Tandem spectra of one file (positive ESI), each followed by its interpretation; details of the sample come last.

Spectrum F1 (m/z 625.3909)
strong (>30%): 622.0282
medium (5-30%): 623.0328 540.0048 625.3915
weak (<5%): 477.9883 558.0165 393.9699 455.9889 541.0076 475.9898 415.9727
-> Tentative composition C32H58NaO10+. This ion alone may not settle the call. Much of the strong signal is not assigned to this ion. RT 8.2 min.

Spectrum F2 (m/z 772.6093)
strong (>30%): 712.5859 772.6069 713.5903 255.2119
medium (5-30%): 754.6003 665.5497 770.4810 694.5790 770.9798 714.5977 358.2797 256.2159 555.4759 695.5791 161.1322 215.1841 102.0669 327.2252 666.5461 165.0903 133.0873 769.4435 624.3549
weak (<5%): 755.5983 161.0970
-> Precursor loses C2H4O2 to 712.5859. By mass alone: 161.1322 C12H17+. RT 8.4 min.

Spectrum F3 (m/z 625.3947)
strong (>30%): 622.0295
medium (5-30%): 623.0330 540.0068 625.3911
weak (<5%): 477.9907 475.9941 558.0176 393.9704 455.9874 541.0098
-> Tentative composition C34H57O10+. The call may need more than this one scan. Much of the strong signal is not assigned to this ion. RT 8.5 min.

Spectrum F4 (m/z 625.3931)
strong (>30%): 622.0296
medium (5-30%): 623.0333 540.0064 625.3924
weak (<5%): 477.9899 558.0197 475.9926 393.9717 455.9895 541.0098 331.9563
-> Tentative composition C34H57O10+. The call may need more than this one scan. Much of the strong signal is not assigned to this ion. RT 8.5 min.

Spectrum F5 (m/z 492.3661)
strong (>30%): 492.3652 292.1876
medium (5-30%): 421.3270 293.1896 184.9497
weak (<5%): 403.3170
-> Ion C27H51NNaO5+, likely [M+Na]+ of C27H51NO5; structure open. RT 8.6 min.
Assigned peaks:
  292.1876 = C15H27NNaO3+
  403.3170 = C24H44NaO3+ (loss of C3H7NO2)
  421.3270 = C24H46NaO4+ (loss of C3H5NO)
  492.3652 = C27H51NNaO5+ precursor

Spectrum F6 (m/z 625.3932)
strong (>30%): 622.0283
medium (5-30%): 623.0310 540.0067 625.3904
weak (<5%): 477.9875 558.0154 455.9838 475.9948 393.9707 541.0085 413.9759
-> Tentative composition C34H57O10+. The call may need more than this one scan. Much of the strong signal is not assigned to this ion. RT 8.6 min.

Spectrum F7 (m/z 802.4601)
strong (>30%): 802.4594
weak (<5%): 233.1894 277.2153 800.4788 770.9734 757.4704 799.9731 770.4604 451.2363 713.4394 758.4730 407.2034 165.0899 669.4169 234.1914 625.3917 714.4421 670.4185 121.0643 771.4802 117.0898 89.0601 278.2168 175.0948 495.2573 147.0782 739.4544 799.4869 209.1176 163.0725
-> Precursor loses C5H8O4 to 670.4185. By mass alone: 121.0643 C8H9O+, 89.0601 C4H9O2+. RT 8.8 min.

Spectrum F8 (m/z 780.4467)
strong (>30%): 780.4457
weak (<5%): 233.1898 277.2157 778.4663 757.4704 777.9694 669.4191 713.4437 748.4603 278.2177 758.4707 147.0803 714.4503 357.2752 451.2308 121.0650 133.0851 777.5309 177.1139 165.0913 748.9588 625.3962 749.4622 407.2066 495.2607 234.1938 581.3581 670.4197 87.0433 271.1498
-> By mass alone: 121.0650 C8H9O+, 87.0433 C4H7O2+. RT 8.8 min.

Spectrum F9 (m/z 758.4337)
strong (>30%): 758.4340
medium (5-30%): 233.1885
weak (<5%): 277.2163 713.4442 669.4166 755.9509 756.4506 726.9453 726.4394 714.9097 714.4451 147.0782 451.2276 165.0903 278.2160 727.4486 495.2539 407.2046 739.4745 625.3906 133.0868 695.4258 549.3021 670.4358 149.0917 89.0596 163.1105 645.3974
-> By mass alone: 149.0917 C5H13N2O3+, 89.0596 C4H9O2+. RT 8.9 min.

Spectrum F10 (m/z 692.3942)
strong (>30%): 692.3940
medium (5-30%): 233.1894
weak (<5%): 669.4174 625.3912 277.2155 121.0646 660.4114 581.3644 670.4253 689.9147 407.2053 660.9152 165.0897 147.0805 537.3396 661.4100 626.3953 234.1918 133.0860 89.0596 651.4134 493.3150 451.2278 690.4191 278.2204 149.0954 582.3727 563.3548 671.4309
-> By mass alone: 133.0860 C6H13O3+, 121.0646 C8H9O+, 89.0596 C4H9O2+. RT 8.9 min.

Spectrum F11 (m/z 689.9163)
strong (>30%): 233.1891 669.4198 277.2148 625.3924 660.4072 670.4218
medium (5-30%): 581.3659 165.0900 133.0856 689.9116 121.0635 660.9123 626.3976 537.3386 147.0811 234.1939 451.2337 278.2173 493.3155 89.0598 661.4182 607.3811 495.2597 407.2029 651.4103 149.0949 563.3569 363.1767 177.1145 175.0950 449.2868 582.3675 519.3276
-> By mass alone: 133.0856 C6H13O3+, 89.0598 C4H9O2+. RT 8.9 min.

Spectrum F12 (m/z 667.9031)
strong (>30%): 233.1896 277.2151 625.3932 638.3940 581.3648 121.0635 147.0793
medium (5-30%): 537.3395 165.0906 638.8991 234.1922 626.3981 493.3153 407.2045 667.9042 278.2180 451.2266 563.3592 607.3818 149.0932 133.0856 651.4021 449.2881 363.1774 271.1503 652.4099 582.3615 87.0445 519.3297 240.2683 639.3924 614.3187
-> By mass alone: 133.0856 C6H13O3+, 87.0445 C4H7O2+. RT 8.9 min.

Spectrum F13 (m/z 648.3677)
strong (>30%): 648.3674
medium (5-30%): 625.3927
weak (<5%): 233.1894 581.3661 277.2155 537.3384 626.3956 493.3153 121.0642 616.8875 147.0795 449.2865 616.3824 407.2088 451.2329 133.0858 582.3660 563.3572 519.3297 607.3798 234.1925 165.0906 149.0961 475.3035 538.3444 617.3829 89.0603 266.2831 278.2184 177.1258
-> By mass alone: 149.0961 C10H13O+, 133.0858 C6H13O3+, 121.0642 C8H9O+. RT 9.0 min.

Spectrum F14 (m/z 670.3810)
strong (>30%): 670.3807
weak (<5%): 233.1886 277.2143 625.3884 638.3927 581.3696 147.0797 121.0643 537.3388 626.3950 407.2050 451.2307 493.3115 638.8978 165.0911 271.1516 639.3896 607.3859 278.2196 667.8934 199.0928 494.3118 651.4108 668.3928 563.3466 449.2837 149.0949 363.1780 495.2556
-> By mass alone: 165.0911 C10H13O2+, 121.0643 C8H9O+. RT 9.0 min.

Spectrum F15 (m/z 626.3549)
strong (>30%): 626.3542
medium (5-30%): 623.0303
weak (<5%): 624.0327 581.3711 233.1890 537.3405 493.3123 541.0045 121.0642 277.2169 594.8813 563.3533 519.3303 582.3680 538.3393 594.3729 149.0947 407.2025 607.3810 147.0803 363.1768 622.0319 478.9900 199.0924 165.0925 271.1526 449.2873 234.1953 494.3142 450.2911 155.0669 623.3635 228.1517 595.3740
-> Tentative composition C32H52NO11+. This scan alone may not settle the call. RT 9.0 min.

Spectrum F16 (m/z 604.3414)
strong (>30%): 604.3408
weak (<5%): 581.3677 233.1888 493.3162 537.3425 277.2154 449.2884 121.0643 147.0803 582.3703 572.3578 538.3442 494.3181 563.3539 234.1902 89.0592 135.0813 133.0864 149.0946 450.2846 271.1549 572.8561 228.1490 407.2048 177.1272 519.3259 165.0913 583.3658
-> By mass alone: 121.0643 C8H9O+, 89.0592 C4H9O2+. RT 9.0 min.

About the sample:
Species: Homo sapiens
MS platform: maXis
Preparation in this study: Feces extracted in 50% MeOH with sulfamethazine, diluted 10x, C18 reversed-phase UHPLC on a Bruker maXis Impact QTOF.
Treatment: with buffer
Material: feces
Clinical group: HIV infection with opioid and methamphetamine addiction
Method: C18 RP-UHPLC, Bruker maXis Impact
Extract: 50% methanol
Title: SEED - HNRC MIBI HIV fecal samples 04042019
